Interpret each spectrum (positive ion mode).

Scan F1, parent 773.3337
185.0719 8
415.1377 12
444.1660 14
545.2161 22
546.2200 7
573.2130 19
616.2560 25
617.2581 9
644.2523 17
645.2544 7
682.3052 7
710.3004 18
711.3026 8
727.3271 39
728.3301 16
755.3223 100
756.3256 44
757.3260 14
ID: Precursor loses H2O to 755.3223, CH2O2 to 727.3271. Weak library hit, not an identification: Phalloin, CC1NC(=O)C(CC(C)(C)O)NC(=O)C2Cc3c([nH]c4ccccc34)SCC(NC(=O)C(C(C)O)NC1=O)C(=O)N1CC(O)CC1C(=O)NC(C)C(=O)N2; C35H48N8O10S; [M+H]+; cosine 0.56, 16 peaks. Observed at 192 s.

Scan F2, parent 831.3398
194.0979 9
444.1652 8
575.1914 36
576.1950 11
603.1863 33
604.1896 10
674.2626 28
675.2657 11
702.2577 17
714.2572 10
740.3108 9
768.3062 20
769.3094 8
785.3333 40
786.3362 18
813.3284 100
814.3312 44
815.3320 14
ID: Precursor loses H2O to 813.3284, CH2O2 to 785.3333. Observed at 197 s.

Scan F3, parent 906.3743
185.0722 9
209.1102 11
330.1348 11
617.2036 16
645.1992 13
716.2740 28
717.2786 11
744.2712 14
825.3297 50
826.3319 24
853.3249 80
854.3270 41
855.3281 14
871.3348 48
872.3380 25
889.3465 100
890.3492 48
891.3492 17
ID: Precursor loses NH3 to 889.3465, H2O + NH3 to 871.3348. Observed at 191 s.

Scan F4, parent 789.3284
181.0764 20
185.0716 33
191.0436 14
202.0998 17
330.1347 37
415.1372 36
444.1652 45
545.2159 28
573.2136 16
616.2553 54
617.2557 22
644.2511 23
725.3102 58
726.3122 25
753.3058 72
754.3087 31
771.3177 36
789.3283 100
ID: Precursor loses H2O to 771.3177, 2 H2O to 753.3058, CH2O2 + H2O to 725.3102. Peaks explained: 753.3058 C35H45N8O9S+, 185.0716 C11H9N2O+, 181.0764 C12H9N2+. [M+H]+ of C35H48N8O11S; a weak lead is Phalloidin, CC1N=C(O)C(CC(C)(O)CO)N=C(O)C2Cc3c([nH]c4ccccc34)SCC(N=C(O)C(C(C)O)N=C1O)C(=O)N1CC(O)CC1C(O)=NC(C)C(O)=N2 or something close to it. Observed at 181 s.
Candidates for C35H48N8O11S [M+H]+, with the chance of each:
Phalloidin, CC1N=C(O)C(CC(C)(O)CO)N=C(O)C2Cc3c([nH]c4ccccc34)SCC(N=C(O)C(C(C)O)N=C1O)C(=O)N1CC(O)CC1C(O)=NC(C)C(O)=N2 (20%)
other (80%)

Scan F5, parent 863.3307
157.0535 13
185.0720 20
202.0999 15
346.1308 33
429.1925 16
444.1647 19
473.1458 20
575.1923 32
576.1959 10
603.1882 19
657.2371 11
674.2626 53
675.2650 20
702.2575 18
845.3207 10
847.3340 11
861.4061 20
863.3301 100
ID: Precursor loses H2O to 845.3207. Observed at 178 s.

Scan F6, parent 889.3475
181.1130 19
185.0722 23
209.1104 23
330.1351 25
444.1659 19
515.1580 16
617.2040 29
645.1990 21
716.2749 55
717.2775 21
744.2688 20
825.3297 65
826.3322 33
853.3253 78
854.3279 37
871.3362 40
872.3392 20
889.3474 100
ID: Precursor loses H2O to 871.3362, 2 H2O to 853.3253, CH2O2 + H2O to 825.3297. Observed at 191 s.

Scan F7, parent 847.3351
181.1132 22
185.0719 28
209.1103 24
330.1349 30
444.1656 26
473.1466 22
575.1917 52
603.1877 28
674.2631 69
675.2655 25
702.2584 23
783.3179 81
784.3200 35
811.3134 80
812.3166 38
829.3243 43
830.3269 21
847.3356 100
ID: Precursor loses H2O to 829.3243, 2 H2O to 811.3134, CH2O2 + H2O to 783.3179. Observed at 184 s.

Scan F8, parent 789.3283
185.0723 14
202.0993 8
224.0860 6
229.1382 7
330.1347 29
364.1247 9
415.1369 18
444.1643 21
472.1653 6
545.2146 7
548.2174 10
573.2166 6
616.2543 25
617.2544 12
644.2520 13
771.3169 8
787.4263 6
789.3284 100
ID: Precursor loses H2O to 771.3169. Observed at 175 s.

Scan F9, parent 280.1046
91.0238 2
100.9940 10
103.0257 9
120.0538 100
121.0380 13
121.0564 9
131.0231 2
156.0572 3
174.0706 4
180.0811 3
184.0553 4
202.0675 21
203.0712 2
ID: Unknown. Observed at 191 s.

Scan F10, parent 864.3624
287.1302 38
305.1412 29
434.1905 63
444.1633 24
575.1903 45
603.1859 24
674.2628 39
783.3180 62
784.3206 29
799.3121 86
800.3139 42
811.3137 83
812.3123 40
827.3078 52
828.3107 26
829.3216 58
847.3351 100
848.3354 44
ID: Precursor loses NH3 to 847.3351, H2O + NH3 to 829.3216. Observed at 185 s.

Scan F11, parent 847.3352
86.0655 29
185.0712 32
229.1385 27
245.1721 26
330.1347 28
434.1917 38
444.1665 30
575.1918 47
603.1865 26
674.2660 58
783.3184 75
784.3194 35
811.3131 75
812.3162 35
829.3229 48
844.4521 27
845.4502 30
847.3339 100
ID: Precursor loses H2O to 829.3229, 2 H2O to 811.3131, CH2O2 + H2O to 783.3184. Observed at 187 s.

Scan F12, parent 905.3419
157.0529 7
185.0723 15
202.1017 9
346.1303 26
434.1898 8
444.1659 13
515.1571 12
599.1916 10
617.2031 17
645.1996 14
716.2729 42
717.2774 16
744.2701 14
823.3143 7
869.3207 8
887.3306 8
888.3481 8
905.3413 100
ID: Precursor loses H2O to 887.3306, 2 H2O to 869.3207. Observed at 186 s.

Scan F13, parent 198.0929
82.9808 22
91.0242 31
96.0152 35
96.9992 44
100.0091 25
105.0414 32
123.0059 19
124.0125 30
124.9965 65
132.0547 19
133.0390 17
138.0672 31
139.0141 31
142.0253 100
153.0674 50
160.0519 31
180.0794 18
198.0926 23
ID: Unassigned. Observed at 203 s.

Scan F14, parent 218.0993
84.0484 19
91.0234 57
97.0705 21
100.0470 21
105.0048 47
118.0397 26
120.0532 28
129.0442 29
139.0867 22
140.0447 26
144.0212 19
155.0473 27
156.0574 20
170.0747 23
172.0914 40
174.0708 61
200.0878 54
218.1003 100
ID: Precursor loses H2O to 200.0878. Observed at 199 s.

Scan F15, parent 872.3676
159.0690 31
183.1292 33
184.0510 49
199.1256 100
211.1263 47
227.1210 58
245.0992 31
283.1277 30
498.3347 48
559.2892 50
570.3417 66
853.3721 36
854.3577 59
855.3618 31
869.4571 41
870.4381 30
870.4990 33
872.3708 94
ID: Precursor loses H2O to 854.3577. Observed at 203 s.

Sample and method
Species: Amanita phalloides
Acquired on: impact HD
Sample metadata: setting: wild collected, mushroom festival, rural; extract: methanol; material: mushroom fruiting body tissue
Project: Mount Pisgah Mushrooms 2019 Samples
